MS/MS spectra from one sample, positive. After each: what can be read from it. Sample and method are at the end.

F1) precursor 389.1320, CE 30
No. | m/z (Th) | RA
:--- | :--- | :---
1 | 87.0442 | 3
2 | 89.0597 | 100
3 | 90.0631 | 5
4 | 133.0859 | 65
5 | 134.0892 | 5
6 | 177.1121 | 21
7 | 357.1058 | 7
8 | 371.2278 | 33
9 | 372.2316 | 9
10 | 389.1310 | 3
C17H22N2NaO7+; most likely C17H22N2O7 as [M+Na]+. No structure assigned. Another ion of the same compound would help confirm this. (p = 0.72) The spectrum may be mixed. Retention time: 151 s.
Peak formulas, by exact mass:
m/z 389.1310 precursor
m/z 357.1058 C16H18N2NaO6+ (loss of CH4O)
m/z 177.1121 C8H17O4+
m/z 133.0859 C6H13O3+
m/z 89.0597 C4H9O2+

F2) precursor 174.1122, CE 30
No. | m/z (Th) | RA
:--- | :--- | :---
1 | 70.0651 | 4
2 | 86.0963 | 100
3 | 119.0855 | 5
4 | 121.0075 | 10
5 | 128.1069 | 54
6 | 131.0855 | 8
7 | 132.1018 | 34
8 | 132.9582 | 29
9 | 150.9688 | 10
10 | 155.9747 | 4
C8H16NO3+; most likely C8H15NO3 as [M+H]+. No structure assigned. This scan alone may not settle the call. (p = 0.80). Retention time: 160 s.
Peak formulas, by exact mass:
m/z 132.1018 C6H14NO2+ (loss of C2H2O)
m/z 128.1069 C7H14NO+ (loss of CH2O2)
m/z 86.0963 C5H12N+ (loss of C3H4O3)
m/z 70.0651 C4H8N+ (loss of C4H8O3)
Ranked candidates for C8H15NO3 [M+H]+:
N-acetyl-l-leucine, CC(=O)NC(CC(C)C)C(=O)O: 24%
N-Acetyl-allo-isoleucine, CCC(C)C(NC(C)=O)C(=O)O: 9%
N-acetyl-d-norleucine, CCCCC(NC(C)=O)C(=O)O: 5%
other: 62%

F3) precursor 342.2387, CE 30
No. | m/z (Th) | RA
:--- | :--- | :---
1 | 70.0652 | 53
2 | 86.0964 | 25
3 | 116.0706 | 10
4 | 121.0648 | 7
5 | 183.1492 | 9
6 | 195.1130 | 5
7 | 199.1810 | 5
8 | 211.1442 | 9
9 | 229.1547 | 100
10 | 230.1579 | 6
C17H32N3O4+; most likely C17H31N3O4 as [M+H]+. No structure assigned. Class: Carboxylic acids and derivatives. (p = 0.98). Retention time: 153 s.
Peak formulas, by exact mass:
m/z 229.1547 C11H21N2O3+ (loss of C6H11NO)
m/z 211.1442 C11H19N2O2+ (loss of C6H13NO2)
m/z 199.1810 C11H23N2O+ (loss of C6H9NO3)
m/z 195.1130 C10H15N2O2+ (loss of C7H17NO2)
m/z 183.1492 C10H19N2O+ (loss of C7H13NO3)
m/z 121.0648 C8H9O+
m/z 116.0706 C5H10NO2+
m/z 86.0964 C5H12N+
m/z 70.0652 C4H8N+
Ranked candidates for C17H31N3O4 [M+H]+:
diprotin A, CCC(C)C(N)C(=O)N1CCCC1C(=O)NC(C(=O)O)C(C)CC: 13%
Ile-Leu-Pro, CCC(C)C(N)C(=O)NC(CC(C)C)C(=O)N1CCCC1C(=O)O: 5%
Ile-Ile-Pro, CCC(C)C(N)C(=O)NC(C(=O)N1CCCC1C(=O)O)C(C)CC: 4%
other: 78%

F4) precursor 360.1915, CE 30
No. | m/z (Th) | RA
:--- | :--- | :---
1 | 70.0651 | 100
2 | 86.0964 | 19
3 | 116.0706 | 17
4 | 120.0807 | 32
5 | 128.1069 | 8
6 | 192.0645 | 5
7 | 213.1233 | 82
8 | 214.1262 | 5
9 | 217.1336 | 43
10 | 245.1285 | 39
[M+H]+ of C19H25N3O4; probably Phe-Pro-Pro, NC(Cc1ccccc1)C(=O)N1CCCC1C(=O)N1CCCC1C(=O)O or a near isomer. (p = 0.73). Retention time: 155 s.
Peak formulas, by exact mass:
m/z 245.1285 C14H17N2O2+ (loss of C5H9NO2)
m/z 217.1336 C13H17N2O+ (loss of C6H9NO3)
m/z 213.1233 C10H17N2O3+ (loss of C9H9NO)
m/z 128.1069 C7H14NO+
m/z 120.0807 C8H10N+
m/z 116.0706 C5H10NO2+
m/z 86.0964 C5H12N+
m/z 70.0651 C4H8N+
Ranked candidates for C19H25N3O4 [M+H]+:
Phe-Pro-Pro, NC(Cc1ccccc1)C(=O)N1CCCC1C(=O)N1CCCC1C(=O)O: 73%
other: 27%

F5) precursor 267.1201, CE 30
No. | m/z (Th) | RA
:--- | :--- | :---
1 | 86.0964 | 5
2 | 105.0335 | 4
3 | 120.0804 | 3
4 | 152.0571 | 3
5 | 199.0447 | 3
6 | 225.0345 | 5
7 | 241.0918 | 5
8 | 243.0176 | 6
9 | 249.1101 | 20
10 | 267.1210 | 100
Mass differences fit H2O to 249.1101. Small ions: 120.0804 C8H10N+, 86.0964 C5H12N+. Retention time: 156 s.

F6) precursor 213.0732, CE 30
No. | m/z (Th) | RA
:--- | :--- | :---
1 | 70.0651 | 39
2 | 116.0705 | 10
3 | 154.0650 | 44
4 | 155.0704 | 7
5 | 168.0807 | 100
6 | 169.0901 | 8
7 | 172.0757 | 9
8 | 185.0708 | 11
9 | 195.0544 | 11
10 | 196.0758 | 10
Small ions: 70.0651 C4H8N+. Retention time: 148 s.

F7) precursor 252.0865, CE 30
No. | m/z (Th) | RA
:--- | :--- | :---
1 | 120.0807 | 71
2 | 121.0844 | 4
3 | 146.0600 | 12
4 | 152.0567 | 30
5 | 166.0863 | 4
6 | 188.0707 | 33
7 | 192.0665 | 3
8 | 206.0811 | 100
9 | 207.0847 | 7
Likely n-carboxyacetyl-d-phenylalanine, O=C(O)CC(=O)NC(Cc1ccccc1)C(=O)O (C12H13NO5, [M+H]+). (p = 0.74). Retention time: 161 s.
Peak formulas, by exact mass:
m/z 206.0811 C11H12NO3+ (loss of CH2O2)
m/z 188.0707 C11H10NO2+ (loss of CH2O2 + H2O)
m/z 146.0600 C9H8NO+ (loss of C3H6O4)
m/z 120.0807 C8H10N+ phenylalanine immonium
Ranked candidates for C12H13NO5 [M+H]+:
n-carboxyacetyl-d-phenylalanine, O=C(O)CC(=O)NC(Cc1ccccc1)C(=O)O: 74%
other: 26%

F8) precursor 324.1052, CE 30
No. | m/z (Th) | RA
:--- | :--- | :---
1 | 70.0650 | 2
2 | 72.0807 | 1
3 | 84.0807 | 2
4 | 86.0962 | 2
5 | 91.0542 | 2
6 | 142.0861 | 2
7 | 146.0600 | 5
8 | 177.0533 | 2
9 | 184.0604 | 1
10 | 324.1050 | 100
Small ions: 142.0861 C7H12NO2+, 91.0542 C7H7+, 86.0962 C5H12N+, 84.0807 C5H10N+, 72.0807 C4H10N+, 70.0650 C4H8N+. Ranked ion formulas (unconfirmed): C13H19NNaO7+ (score 0.50, explains 77%). Retention time: 152 s.

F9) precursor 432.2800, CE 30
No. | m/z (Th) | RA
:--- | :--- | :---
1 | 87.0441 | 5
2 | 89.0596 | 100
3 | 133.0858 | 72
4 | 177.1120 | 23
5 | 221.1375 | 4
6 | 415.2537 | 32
Likely Nonaethylene glycol, OCCOCCOCCOCCOCCOCCOCCOCCOCCO (C18H38O10, [M+NH4]+). (p = 0.88). Retention time: 155 s.
Peak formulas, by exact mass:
m/z 415.2537 C18H39O10+ (loss of NH3)
m/z 221.1375 C10H21O5+ from *CCOCCOCCOCCOCCO
m/z 177.1120 C8H17O4+ from *CCOCCOCCOCCO
m/z 133.0858 C6H13O3+ from *CCOCCOCCO
m/z 89.0596 C4H9O2+ from *CCOCCO
m/z 87.0441 C4H7O2+
Ranked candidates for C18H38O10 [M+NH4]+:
Nonaethylene glycol, OCCOCCOCCOCCOCCOCCOCCOCCOCCO: 88%
other: 12%

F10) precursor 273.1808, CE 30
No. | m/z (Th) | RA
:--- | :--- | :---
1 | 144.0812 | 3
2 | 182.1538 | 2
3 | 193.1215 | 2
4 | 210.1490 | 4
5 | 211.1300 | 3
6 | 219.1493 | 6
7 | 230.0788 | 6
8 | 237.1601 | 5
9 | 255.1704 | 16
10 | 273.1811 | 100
Best ion formula, uncertain: C13H25N2O4+. The call may need more than this one scan. (p = 0.82). Retention time: 153 s.
Peak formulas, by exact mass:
m/z 273.1811 precursor
m/z 255.1704 C13H23N2O3+ (loss of H2O)
m/z 237.1601 C13H21N2O2+ (loss of 2 H2O)
m/z 219.1493 C13H19N2O+ (loss of 3 H2O)
m/z 210.1490 C12H20NO2+ (loss of CH5NO2)
m/z 193.1215 C12H17O2+ (loss of CH8N2O2)
m/z 182.1538 C11H20NO+ (loss of C2H5NO3)
m/z 144.0812 C10H10N+ (loss of C3H15NO4)

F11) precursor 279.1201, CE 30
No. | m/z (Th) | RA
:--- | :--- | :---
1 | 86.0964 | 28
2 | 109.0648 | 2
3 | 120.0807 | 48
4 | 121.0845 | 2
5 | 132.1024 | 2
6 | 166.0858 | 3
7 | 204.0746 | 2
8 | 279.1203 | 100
Small ions: 120.0807 C8H10N+, 86.0964 C5H12N+. Retention time: 162 s.

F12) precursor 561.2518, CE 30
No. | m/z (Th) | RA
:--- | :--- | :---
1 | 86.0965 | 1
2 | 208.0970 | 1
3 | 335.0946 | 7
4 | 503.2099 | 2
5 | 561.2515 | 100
C24H42NaO13+; most likely C24H42O13 as [M+Na]+. No structure assigned. Another ion of the same compound would help confirm this. (p = 0.80). Retention time: 152 s.
Peak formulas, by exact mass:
m/z 561.2515 precursor
m/z 503.2099 C21H36NaO12+ (loss of C3H6O)
m/z 335.0946 C11H20NaO10+

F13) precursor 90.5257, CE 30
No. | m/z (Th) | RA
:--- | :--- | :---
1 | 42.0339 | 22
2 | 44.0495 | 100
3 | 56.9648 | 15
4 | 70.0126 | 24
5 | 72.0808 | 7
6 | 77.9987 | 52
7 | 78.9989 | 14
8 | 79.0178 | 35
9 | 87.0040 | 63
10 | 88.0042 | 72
Not annotated. The spectrum may be mixed. Retention time: 157 s.

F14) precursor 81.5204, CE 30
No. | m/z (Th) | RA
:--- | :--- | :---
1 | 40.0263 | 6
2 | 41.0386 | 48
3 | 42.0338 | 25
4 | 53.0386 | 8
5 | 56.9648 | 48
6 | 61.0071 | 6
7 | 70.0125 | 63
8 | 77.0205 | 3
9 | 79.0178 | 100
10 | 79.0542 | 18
Unknown. Retention time: 148 s.

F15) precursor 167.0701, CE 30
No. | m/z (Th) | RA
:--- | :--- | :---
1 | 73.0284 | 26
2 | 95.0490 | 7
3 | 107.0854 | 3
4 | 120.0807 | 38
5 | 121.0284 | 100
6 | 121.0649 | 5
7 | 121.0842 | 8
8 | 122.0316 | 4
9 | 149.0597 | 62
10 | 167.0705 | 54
Mass differences fit H2O to 149.0597, C2H6O to 121.0284. Small ions: 121.0649 C8H9O+, 95.0490 C6H7O+, 73.0284 C3H5O2+. Retention time: 150 s.

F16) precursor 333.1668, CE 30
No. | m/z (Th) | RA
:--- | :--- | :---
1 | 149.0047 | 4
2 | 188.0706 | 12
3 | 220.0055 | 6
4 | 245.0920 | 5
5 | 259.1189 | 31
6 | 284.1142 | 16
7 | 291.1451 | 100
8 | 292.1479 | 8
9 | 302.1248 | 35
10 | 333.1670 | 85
Mass differences fit CH5N to 302.1248. Ranked ion formulas (unconfirmed): C15H29N2O2S2+ (score 0.14, explains 51%). Retention time: 156 s.

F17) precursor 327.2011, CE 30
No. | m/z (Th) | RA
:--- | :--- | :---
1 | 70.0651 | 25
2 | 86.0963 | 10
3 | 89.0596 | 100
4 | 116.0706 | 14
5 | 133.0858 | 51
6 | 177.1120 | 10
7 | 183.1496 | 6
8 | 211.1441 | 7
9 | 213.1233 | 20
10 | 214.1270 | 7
Small ions: 133.0858 C6H13O3+, 116.0706 C5H10NO2+, 89.0596 C4H9O2+, 86.0963 C5H12N+, 70.0651 C4H8N+. Retention time: 150 s.

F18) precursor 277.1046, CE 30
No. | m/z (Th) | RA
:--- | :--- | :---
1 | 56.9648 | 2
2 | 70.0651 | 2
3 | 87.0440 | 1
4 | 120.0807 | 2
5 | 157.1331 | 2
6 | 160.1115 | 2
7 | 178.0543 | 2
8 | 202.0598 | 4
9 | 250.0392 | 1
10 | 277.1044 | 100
Small ions: 157.1331 C8H17N2O+, 120.0807 C8H10N+, 87.0440 C4H7O2+, 70.0651 C4H8N+. Retention time: 159 s.

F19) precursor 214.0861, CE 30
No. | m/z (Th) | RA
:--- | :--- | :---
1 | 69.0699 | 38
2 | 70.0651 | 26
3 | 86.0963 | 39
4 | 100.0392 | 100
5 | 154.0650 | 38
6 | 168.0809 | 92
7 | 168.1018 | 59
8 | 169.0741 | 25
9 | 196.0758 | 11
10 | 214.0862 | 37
Best ion formula, uncertain: C13H12NO2+. (p = 0.61) The spectrum may be mixed. Retention time: 159 s.
Peak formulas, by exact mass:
m/z 214.0862 precursor
m/z 196.0758 C13H10NO+ (loss of H2O)
m/z 168.0809 C12H10N+ (loss of CH2O2)
m/z 154.0650 C11H8N+ (loss of C2H4O2)
m/z 100.0392 C4H6NO2+ (loss of C9H6)
Ranked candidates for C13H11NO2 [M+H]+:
5-(1H-indol-3-yl)penta-2,4-dienoic acid, O=C(O)C=CC=Cc1c[nH]c2ccccc12: 24%
other: 76%

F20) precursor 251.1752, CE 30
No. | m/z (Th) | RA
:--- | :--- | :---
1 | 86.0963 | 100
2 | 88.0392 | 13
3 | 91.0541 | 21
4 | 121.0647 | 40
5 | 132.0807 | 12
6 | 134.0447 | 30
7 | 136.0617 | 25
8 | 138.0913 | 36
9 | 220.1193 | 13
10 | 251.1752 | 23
C14H23N2O2+; most likely C14H22N2O2 as [M+H]+. No structure assigned. (p = 0.86). Retention time: 149 s.
Peak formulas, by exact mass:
m/z 251.1752 precursor
m/z 138.0913 C8H12NO+ (loss of C6H11NO)
m/z 132.0807 C9H10N+ (loss of C5H13NO2)
m/z 121.0647 C8H9O+ (loss of C6H14N2O)
m/z 91.0541 C7H7+ (loss of C7H16N2O2)
m/z 88.0392 C3H6NO2+ (loss of C11H17N)
m/z 86.0963 C5H12N+ (loss of C9H11NO2)

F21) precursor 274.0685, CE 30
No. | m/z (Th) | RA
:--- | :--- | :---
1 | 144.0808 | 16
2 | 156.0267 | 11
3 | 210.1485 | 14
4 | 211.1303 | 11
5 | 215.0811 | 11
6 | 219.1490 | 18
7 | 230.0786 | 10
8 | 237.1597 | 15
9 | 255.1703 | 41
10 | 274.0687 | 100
Ion formula C12H13NNaO5+; adduct and structure open. This scan alone may not settle the call. Retention time: 152 s.

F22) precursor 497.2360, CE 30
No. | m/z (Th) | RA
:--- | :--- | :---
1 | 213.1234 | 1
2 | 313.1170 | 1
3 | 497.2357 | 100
Ion formula C20H42KO11+; adduct and structure open. Another ion of the same compound would help confirm this. Retention time: 159 s.

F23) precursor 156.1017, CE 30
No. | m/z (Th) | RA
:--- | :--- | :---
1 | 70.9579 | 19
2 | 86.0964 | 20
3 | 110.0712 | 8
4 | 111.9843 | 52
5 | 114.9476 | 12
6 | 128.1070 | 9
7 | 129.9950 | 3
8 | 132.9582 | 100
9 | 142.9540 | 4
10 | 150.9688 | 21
Ion formula C8H14NO2+; adduct and structure open. Some main peaks are unassigned, so the spectrum may be mixed. The spectrum may be mixed. Retention time: 156 s.

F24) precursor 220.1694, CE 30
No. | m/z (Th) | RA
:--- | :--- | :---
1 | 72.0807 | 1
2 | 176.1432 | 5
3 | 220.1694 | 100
Ion formula C14H22NO+; adduct and structure open. This scan alone may not settle the call. (p = 0.95). Retention time: 163 s.
Peak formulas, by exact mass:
m/z 220.1694 precursor
m/z 176.1432 C12H18N+ (loss of C2H4O)
m/z 72.0807 C4H10N+ (loss of C10H12O)

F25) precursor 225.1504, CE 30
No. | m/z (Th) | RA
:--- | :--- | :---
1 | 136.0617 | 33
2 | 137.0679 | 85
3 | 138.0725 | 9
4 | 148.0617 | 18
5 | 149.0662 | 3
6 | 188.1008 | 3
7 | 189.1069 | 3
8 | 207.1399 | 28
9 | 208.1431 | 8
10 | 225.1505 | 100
Mass differences fit H2O to 207.1399. Retention time: 148 s.

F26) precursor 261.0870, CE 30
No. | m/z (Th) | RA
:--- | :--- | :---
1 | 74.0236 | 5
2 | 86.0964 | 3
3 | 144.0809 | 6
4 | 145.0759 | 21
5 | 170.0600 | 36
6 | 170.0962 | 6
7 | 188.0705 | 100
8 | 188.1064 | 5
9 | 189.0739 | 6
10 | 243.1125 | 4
[M+H]+ of C13H12N2O4; best candidate, uncertain: O=C(O)C1Cc2c([nH]c3ccccc23)C(C(=O)O)N1. (p = 0.54). Retention time: 154 s.
Peak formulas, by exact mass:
m/z 188.0705 C11H10NO2+ (loss of C2H3NO2)
m/z 170.0962 C12H12N+ (loss of CHNO4)
m/z 170.0600 C11H8NO+ (loss of C2H5NO3)
m/z 145.0759 C9H9N2+ (loss of C4H4O4)
m/z 144.0809 C10H10N+ (loss of C3H3NO4)
m/z 74.0236 C2H4NO2+ (loss of C11H9NO2)
Ranked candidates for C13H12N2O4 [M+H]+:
O=C(O)C1Cc2c([nH]c3ccccc23)C(C(=O)O)N1: 54%
O=CC(=O)NC(Cc1c[nH]c2ccccc12)C(=O)O (in silico): 3%
other: 43%

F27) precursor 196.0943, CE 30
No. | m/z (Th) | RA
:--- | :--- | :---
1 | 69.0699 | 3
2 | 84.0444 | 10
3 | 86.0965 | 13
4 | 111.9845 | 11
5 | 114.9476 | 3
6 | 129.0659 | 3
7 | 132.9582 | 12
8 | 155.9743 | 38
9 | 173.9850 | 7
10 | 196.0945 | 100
Ion formula C8H15NNaO3+; adduct and structure open. Another ion of the same compound would help confirm this. Retention time: 154 s.

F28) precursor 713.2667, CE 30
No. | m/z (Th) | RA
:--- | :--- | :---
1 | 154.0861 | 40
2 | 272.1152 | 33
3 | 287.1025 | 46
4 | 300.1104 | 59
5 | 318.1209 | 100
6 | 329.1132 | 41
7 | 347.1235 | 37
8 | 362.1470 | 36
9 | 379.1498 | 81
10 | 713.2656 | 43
Small ions: 154.0861 C8H12NO2+. Ranked ion formulas (unconfirmed): C34H41N4O13+ (score 0.10, explains 96%). Retention time: 149 s.

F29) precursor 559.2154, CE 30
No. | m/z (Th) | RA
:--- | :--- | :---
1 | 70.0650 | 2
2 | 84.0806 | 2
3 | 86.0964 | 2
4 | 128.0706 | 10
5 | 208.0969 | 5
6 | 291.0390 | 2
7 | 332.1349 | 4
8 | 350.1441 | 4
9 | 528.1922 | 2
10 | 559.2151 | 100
Small ions: 128.0706 C6H10NO2+, 86.0964 C5H12N+, 84.0806 C5H10N+, 70.0650 C4H8N+. Retention time: 162 s.

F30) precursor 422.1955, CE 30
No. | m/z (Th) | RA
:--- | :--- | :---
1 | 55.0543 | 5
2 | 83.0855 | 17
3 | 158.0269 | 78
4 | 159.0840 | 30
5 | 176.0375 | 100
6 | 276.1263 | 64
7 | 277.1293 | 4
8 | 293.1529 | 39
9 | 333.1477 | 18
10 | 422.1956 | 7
C17H32N3O7S+; most likely C17H31N3O7S as [M+H]+. No structure assigned. (p = 0.73). Retention time: 162 s.
Peak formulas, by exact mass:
m/z 422.1956 precursor
m/z 333.1477 C14H25N2O5S+ (loss of C3H7NO2)
m/z 293.1529 C12H25N2O4S+ (loss of C5H7NO3)
m/z 276.1263 C12H22NO4S+ (loss of C5H10N2O3)
m/z 176.0375 C6H10NO3S+
m/z 159.0840 C8H15OS+
m/z 158.0269 C6H8NO2S+
m/z 83.0855 C6H11+
m/z 55.0543 C4H7+

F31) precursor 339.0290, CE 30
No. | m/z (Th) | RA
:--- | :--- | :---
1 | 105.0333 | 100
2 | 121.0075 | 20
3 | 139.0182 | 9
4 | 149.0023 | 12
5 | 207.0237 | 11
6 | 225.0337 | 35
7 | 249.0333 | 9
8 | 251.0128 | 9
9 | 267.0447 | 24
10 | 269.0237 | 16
Ranked ion formulas (unconfirmed): C13H13N2O5P2+ (score 0.10, explains 94%). Retention time: 149 s.

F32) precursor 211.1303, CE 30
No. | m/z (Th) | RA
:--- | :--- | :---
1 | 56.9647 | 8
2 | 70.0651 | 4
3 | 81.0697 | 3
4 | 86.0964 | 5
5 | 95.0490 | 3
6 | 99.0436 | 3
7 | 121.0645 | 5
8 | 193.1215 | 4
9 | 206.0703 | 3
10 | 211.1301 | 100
Small ions: 86.0964 C5H12N+. Retention time: 153 s.

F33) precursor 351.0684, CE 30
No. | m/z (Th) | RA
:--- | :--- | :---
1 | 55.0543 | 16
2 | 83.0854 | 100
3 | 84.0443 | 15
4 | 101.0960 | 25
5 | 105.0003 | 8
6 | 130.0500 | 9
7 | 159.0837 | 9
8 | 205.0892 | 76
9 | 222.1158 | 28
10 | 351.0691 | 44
Small ions: 130.0500 C5H8NO3+, 101.0960 C6H13O+, 84.0443 C4H6NO+, 83.0854 C6H11+, 55.0543 C4H7+. Ranked ion formulas (unconfirmed): C12H19N2O6S2+ (score 0.11, explains 80%). The spectrum may be mixed. Retention time: 158 s.

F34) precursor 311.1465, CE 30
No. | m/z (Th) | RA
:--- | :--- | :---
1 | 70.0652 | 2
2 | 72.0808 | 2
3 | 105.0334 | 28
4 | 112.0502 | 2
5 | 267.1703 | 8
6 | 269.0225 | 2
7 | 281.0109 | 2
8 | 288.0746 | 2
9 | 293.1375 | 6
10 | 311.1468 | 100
Small ions: 112.0502 C4H6N3O+, 72.0808 C4H10N+, 70.0652 C4H8N+. Ranked ion formulas (unconfirmed): C12H19N6O4+ (score 0.09, explains 52%). Retention time: 157 s.

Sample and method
Species: Medicago sativa (alfalfa silage)
Mass spectrometer: Thermo Orbitrap Exploris 120
Study design: Alfalfa silage was prepared with or without a Lactiplantibacillus plantarum BX62 inoculant and analysed by untargeted metabolomics. The study asks whether inoculation changes silage flavonoid content, which is linked to higher milk fat in goats fed the silage.
Sample metadata: treatment: no inoculation (water spray control); method: positive mode; material: alfalfa silage; chromatography: Reversed phase; Phenomenex Kinetex HILIC (50 x 2.1 mm, 2.6 μm); sample source: CK Silage
Dataset: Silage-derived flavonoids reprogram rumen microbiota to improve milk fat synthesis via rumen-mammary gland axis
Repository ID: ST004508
